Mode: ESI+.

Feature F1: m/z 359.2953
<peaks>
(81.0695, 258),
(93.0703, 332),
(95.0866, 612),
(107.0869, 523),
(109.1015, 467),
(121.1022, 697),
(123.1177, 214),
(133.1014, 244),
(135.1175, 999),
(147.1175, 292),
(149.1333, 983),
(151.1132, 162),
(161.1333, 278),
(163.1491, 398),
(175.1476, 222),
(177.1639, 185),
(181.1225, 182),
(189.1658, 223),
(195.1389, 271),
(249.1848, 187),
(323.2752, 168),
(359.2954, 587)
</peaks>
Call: [M+H-H2O]+ of C24H40O3; best candidate, uncertain: Lithocholic acid, CC(CCC(=O)O)C1CCC2C3CCC4CC(O)CCC4(C)C3CCC12C. Class: Steroids and steroid derivatives. (p = 0.60). Retention time: 408 s.
Candidates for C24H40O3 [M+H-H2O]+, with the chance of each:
Lithocholic acid, CC(CCC(=O)O)C1CCC2C3CCC4CC(O)CCC4(C)C3CCC12C 0.60
CC(CCC(=O)O)C1CCC2C3CCC4CCCC(O)C4(C)C3CCC12C 0.04
7alpha-Hydroxy-5beta-cholan-24-oic Acid, CC(CCC(=O)O)C1CCC2C3C(O)CC4CCCCC4(C)C3CCC12C 0.03
not listed 0.33
Annotated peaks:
359.2954 = precursor
323.2752 = C24H35+ (loss of 2 H2O)
195.1389 = C12H19O2+
181.1225 = C11H17O2+
177.1639 = C13H21+
163.1491 = C12H19+
161.1333 = C12H17+
151.1132 = C10H15O+
149.1333 = C11H17+
147.1175 = C11H15+
135.1175 = C10H15+
133.1014 = C10H13+
123.1177 = C9H15+
121.1022 = C9H13+
109.1015 = C8H13+
107.0869 = C8H11+
95.0866 = C7H11+
93.0703 = C7H9+
81.0695 = C6H9+

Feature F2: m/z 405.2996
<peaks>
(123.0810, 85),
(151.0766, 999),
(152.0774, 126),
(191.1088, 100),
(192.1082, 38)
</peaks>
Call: [M+H]+ of C25H40O4; a weak lead is 11'-Carboxy-gamma-chromanol, Cc1c(O)cc2c(c1C)OC(C)(CCCC(C)CCCC(C)CCC(=O)O)CC2 or something close to it. (p = 0.68). Retention time: 444 s.
Candidates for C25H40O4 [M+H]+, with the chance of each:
11'-Carboxy-gamma-chromanol, Cc1c(O)cc2c(c1C)OC(C)(CCCC(C)CCCC(C)CCC(=O)O)CC2 0.68
not listed 0.32
Annotated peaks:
151.0766 = C9H11O2+
123.0810 = C8H11O+

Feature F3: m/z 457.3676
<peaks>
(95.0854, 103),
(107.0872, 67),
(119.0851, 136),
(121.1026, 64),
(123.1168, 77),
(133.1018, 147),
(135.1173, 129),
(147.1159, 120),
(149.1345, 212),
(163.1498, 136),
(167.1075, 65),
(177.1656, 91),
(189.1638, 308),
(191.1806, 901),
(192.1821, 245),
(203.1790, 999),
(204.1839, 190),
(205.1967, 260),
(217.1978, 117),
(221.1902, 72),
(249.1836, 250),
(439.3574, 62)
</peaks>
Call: By mass alone: 167.1075 C10H15O2+, 135.1173 C10H15+, 133.1018 C10H13+. No confident formula. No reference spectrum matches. Retention time: 452 s.

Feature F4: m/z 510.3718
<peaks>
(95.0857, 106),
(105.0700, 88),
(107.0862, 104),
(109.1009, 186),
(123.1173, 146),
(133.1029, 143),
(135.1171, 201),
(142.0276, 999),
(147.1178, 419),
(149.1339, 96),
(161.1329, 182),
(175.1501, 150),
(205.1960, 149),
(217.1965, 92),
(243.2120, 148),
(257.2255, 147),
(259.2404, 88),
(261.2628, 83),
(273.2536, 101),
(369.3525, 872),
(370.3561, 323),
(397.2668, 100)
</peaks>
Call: [M+H]+ of C29H52NO4P; best candidate, uncertain: CC(C)CCCC(C)C1CCC2C3CC=C4CC(OP(=O)(O)OCCN)CCC4(C)C3CCC12C. Class: Steroids and steroid derivatives. (p = 0.56). Retention time: 474 s.
Candidates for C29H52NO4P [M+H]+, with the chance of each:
CC(C)CCCC(C)C1CCC2C3CC=C4CC(OP(=O)(O)OCCN)CCC4(C)C3CCC12C 0.56
CC(C)CCCC(C)C1CCC2C3CC=C4CC(NCCOP(=O)(O)O)CCC4(C)C3CCC12C (in silico) 0.04
not listed 0.40
Annotated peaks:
369.3525 = C27H45+
243.2120 = C18H27+
217.1965 = C16H25+
205.1960 = C15H25+
161.1329 = C12H17+
149.1339 = C11H17+
147.1178 = C11H15+
142.0276 = C2H9NO4P+
135.1171 = C10H15+
123.1173 = C9H15+
109.1009 = C8H13+
107.0862 = C8H11+
105.0700 = C8H9+
95.0857 = C7H11+

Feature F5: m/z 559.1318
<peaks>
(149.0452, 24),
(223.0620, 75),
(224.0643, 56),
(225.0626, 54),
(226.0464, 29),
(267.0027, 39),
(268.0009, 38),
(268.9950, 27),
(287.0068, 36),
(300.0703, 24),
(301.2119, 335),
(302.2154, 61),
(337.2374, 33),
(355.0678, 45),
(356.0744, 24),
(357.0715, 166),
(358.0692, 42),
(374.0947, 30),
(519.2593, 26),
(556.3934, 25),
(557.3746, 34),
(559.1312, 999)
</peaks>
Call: Likely siloxane background ion. A better scan would help confirm this. (p = 0.93). Retention time: 493 s.

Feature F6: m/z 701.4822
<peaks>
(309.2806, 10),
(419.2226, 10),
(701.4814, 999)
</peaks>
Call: Likely formula C36H70O11 ([M+Na]+, ion C36H70NaO11+). A better scan would help confirm this. (p = 0.73). Retention time: 494 s.
Candidates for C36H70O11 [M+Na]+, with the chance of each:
CCCCCCCCC=CCCCCCCCC(=O)OCCOCCOCCOCCOCCOCCOCCOCCOCCO 0.37
not listed 0.63
Annotated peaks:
701.4814 = precursor
309.2806 = C20H37O2+

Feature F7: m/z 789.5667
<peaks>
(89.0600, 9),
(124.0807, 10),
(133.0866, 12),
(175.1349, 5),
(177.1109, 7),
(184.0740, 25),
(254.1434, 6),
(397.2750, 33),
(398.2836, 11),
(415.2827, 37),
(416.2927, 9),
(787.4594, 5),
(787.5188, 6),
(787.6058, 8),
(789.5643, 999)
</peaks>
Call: By mass alone: 133.0866 C6H13O3+, 89.0600 C4H9O2+. Possible markers: 133.0866 (polyethylene glycol unit), 89.0600 (polyethylene glycol unit). No confident formula. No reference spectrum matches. Retention time: 526 s.

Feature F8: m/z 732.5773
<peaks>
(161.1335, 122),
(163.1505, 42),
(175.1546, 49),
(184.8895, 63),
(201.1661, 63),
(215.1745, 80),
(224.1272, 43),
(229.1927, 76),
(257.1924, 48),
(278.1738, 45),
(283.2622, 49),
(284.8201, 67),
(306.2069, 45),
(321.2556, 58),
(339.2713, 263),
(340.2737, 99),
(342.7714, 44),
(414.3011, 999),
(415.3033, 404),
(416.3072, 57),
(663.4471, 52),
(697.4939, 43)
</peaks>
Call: Likely formula C44H77NO7 ([M+H]+, ion C44H78NO7+). A better scan would help confirm this. (p = 0.81). Retention time: 542 s.
Candidates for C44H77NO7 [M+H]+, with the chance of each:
CCCCCCC(O)CCCCCCCCCCC(=O)OC1CCC2(C)C(CCC3C2CC(O)C2(C)C(C(C)CCC(=O)NCC(=O)O)CCC32)C1 (in silico) 0.13
not listed 0.87
Annotated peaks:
414.3011 = C26H40NO3+
306.2069 = C18H28NO3+
161.1335 = C12H17+

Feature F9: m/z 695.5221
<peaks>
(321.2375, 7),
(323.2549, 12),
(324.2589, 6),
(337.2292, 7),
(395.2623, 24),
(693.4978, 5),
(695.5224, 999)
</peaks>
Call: Tentative composition C42H72NaO6+. A better scan would help confirm this. Retention time: 558 s.

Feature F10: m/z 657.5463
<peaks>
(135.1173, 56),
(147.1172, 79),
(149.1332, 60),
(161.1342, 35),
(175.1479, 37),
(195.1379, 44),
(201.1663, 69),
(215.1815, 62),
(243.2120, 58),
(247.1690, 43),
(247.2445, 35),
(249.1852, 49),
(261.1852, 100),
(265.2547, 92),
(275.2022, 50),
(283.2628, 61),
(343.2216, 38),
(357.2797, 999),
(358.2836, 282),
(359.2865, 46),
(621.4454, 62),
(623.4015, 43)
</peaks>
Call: Likely formula C42H72O5 ([M+H]+, ion C42H73O5+). Class: Steroids and steroid derivatives. (p = 0.81). Retention time: 563 s.
Candidates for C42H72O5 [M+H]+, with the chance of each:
CCCCCCCCC=CCCCCCCCC(=O)OC1CCC2(C)C(CCC3C2CC(O)C2(C)C(C(C)CCC(=O)O)CCC32)C1 0.30
CCCCCCCCC=CCCCCCCCC(=O)OC1CCC2(C)C(C1)CC(O)C1C2CCC2(C)C(C(C)CCC(=O)O)CCC12 (in silico) 0.07
not listed 0.63
Annotated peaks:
357.2797 = C24H37O2+
275.2022 = C18H27O2+
265.2547 = C18H33O+
261.1852 = C17H25O2+
249.1852 = C16H25O2+
243.2120 = C18H27+
195.1379 = C12H19O2+
149.1332 = C11H17+
147.1172 = C11H15+
135.1173 = C10H15+

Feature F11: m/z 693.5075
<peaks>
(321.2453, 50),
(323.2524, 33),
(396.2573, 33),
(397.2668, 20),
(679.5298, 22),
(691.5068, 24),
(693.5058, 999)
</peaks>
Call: The ion is C42H70NaO6+. Another ion of the same compound would help confirm this. Retention time: 563 s.

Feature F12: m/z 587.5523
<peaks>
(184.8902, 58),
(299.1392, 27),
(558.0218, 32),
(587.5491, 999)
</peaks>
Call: Likely inorganic or metal-containing ion. A better scan would help confirm this. (p = 0.78). Retention time: 565 s.

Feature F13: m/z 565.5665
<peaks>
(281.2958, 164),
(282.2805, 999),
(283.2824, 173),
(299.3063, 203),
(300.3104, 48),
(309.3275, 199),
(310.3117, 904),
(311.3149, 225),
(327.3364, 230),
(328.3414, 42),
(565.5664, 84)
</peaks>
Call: [M+H]+ of C36H72N2O2; probably N-[2-(hexadecanoylamino)ethyl]octadecanamide, CCCCCCCCCCCCCCCCCC(=O)NCCNC(=O)CCCCCCCCCCCCCCC or a near isomer. Class: Fatty Acyls. (p = 0.73). Retention time: 569 s.
Candidates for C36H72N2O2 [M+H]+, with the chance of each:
N-[2-(hexadecanoylamino)ethyl]octadecanamide, CCCCCCCCCCCCCCCCCC(=O)NCCNC(=O)CCCCCCCCCCCCCCC 0.73
not listed 0.27
Annotated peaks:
565.5664 = precursor
310.3117 = C20H40NO+
309.3275 = C20H41N2+
299.3063 = C18H39N2O+
282.2805 = C18H36NO+
281.2958 = C18H37N2+

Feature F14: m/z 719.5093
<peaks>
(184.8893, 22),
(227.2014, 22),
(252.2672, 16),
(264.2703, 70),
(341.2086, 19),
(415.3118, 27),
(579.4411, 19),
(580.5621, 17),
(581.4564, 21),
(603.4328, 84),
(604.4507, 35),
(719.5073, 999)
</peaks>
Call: Tentative composition C40H72NaO9+. Another ion of the same compound would help confirm this. Retention time: 570 s.

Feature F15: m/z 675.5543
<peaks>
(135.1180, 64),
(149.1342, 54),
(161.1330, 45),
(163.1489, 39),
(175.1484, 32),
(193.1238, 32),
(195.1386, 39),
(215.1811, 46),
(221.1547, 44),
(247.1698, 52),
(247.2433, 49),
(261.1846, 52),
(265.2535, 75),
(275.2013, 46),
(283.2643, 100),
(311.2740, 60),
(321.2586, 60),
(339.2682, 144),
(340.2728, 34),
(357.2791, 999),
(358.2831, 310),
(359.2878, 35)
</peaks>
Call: The ion is C42H75O6+. Retention time: 571 s.

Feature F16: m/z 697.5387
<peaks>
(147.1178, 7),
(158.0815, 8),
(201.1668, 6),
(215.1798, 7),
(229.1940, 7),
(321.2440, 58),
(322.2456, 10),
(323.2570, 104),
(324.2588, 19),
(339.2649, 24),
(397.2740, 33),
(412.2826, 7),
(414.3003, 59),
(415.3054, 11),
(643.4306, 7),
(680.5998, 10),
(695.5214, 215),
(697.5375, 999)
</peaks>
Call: Tentative composition C42H74NaO6+. (p = 0.54). Retention time: 574 s.
Candidates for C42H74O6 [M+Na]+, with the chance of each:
CCCCCCC(O)CCCCCCCCCCC(=O)OC1CCC2(C)C(C1)CC(O)C1C2CCC2(C)C(C(C)CCC(=O)O)CCC12 (in silico) 0.08
CCCCCCC(O)CCCCCCCCCCC(=O)OC1CCC2(C)C(CCC3C2CC(O)C2(C)C(C(C)CCC(=O)O)CCC32)C1 (in silico) 0.03
not listed 0.89
Annotated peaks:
697.5375 = precursor
397.2740 = C24H38NaO3+
323.2570 = C18H36NaO3+
321.2440 = C20H33O3+

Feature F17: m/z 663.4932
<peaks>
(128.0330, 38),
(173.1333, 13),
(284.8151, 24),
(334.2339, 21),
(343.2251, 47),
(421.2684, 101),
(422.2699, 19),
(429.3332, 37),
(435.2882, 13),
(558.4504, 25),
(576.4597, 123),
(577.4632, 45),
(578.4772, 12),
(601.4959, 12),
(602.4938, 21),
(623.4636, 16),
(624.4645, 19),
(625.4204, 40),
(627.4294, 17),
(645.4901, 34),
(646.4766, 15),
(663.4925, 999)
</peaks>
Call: The ion is C36H68N2NaO7+. Retention time: 588 s.

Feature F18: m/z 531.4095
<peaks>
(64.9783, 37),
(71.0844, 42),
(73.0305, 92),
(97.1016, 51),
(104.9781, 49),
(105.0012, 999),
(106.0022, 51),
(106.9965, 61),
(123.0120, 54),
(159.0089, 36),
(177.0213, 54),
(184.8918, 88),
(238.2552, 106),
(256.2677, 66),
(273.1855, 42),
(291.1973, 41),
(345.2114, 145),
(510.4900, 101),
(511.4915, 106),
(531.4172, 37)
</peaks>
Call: [M+H]+ of C30H58O5S; probably CCCCCCCCCCCCOC(=O)CCSCCC(=O)OCCCCCCC(O)CCCCC or a near isomer. Class: Carboxylic acids and derivatives. A better scan would help confirm this. (p = 0.84). Retention time: 588 s.
Candidates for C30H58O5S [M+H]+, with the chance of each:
Didodecyl 3,3'-sulphinylbispropionate, CCCCCCCCCCCCOC(=O)CC[S+]([O-])CCC(=O)OCCCCCCCCCCCC 0.12
CCCCCCCCCCCCOC(=O)CCSCC(O)C(=O)OCCCCCCCCCCCC 0.10
CCCCCCCCCCCCOC(=O)CCSCCC(=O)OCCCCCCCCCCCCO (in silico) 0.05
CCCCCCCCCCCCOC(=O)CCSCCC(OCCCCCCCCCCCC)=[O+][O-] 0.03
CCCCCCCCCCCCOC(=O)CCSCCC(=O)OCCCCCCC(O)CCCCC 0.03
not listed 0.67
Annotated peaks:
345.2114 = C18H33O4S+
291.1973 = C18H27O3+
273.1855 = C18H25O2+
123.0120 = C3H7O3S+
105.0012 = C3H5O2S+
97.1016 = C7H13+

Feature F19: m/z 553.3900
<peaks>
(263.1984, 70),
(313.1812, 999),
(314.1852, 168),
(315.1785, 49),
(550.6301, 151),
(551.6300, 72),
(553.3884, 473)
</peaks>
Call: Tentative composition C30H58NaO5S+. (p = 0.71). Retention time: 589 s.
Candidates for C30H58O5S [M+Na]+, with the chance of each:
Didodecyl 3,3'-sulphinylbispropionate, CCCCCCCCCCCCOC(=O)CC[S+]([O-])CCC(=O)OCCCCCCCCCCCC 0.37
not listed 0.63
Annotated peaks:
553.3884 = precursor
313.1812 = C15H30NaO3S+
263.1984 = C15H28NaO2+

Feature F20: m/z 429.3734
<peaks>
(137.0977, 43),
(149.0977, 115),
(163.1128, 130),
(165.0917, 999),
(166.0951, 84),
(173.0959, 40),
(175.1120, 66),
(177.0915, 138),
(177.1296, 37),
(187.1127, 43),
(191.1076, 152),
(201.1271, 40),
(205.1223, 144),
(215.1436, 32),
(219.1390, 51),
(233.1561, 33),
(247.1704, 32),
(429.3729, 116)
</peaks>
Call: Likely formula C29H48O2 ([M+H]+, ion C29H49O2+). Class: Prenol lipids. (p = 0.72). Retention time: 591 s.
Candidates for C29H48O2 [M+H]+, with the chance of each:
C=C(C)CCCC(C)CCCC(C)CCCC1(C)CCc2c(C)c(O)c(C)c(C)c2O1 0.30
C=C(C)C(CCC(C)CCCC(C)C)CCC1(C)CCc2c(C)c(O)c(C)c(C)c2O1 0.03
not listed 0.67
Annotated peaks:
429.3729 = precursor
219.1390 = C14H19O2+
205.1223 = C13H17O2+
191.1076 = C12H15O2+
187.1127 = C13H15O+
177.0915 = C11H13O2+
175.1120 = C12H15O+
173.0959 = C12H13O+
165.0917 = C10H13O2+
163.1128 = C11H15O+
149.0977 = C10H13O+
137.0977 = C9H13O+

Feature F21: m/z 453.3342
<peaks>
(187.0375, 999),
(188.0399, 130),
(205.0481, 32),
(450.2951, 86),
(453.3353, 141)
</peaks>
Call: Ranked ion formulas (unconfirmed): C23H50O6P+ (score 0.09, explains 68%). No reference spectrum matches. Retention time: 591 s.

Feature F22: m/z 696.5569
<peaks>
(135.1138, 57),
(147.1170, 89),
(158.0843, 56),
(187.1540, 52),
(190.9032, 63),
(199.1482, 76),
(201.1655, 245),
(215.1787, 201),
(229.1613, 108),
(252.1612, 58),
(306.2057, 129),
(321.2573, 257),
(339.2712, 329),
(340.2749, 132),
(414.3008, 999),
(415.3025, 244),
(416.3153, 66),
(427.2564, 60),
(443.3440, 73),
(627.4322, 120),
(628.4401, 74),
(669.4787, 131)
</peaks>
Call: Tentative composition C44H74NO5+. A better scan would help confirm this. Retention time: 600 s.

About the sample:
Species: Homo sapiens
Mass spectrometer: maXis
Preparation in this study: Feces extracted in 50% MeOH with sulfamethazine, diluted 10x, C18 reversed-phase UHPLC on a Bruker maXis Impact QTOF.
Sample: clinical group: HIV infection with opioid and methamphetamine addiction; treatment: with buffer; material: feces; extract: 50% methanol; method: C18 RP-UHPLC, Bruker maXis Impact
Project: SEED - HNRC MIBI HIV fecal samples 04042019
Accession: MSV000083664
